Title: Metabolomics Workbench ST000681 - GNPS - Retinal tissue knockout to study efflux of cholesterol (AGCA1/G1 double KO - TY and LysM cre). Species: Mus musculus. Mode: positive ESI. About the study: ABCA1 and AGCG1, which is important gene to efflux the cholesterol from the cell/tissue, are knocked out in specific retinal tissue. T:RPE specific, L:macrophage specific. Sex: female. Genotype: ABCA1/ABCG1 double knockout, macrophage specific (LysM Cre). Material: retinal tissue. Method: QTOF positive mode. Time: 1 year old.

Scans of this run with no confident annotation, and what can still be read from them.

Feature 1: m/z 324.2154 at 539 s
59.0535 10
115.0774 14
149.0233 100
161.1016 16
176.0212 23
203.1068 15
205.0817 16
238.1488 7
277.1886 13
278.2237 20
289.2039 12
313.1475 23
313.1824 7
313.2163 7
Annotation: Ion formula probably C18H30NO4+.

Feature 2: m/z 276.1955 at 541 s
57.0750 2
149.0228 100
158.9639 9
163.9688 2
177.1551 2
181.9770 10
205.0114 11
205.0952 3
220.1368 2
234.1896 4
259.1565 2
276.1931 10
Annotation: Ion formula probably C17H26NO2+. Another ion of the same compound would help confirm this. Some main peaks are unassigned, so the spectrum may be mixed.

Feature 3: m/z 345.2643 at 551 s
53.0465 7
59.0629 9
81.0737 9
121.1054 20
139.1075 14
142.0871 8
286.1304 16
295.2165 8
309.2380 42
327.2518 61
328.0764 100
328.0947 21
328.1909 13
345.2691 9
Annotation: Fragments with one fitting formula: 142.0871 C7H12NO2+. Formula: undetermined. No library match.

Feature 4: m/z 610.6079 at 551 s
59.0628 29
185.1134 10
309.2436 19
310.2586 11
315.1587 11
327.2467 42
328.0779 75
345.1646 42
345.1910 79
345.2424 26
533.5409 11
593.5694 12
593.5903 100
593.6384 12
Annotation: Formula: undetermined. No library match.

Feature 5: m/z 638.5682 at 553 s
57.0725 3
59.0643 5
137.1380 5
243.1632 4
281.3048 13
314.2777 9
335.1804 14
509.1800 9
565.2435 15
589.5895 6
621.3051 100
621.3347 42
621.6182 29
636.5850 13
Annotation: Ion formula probably C39H76NO5+. A better scan would help confirm this.

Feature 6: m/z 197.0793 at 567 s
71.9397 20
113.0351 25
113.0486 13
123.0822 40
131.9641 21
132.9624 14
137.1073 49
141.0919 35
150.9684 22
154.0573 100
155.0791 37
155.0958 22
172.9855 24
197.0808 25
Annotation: Fragments with one fitting formula: 141.0919 C8H13O2+. Formula: undetermined. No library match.

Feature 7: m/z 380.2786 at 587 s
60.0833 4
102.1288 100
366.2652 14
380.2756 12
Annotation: Candidate ion formulas, none certain: C22H38NO4+ (score 0.75, explains 83%). Top candidate: [M+H]+ of C22H37NO4. If C22H38NO4+: main product ions: 366.2652 C21H36NO4+, 102.1288 C6H16N+. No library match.

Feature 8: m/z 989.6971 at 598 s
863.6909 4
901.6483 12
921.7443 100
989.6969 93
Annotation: Ion formula probably C63H98KO6+. Another ion of the same compound would help confirm this.
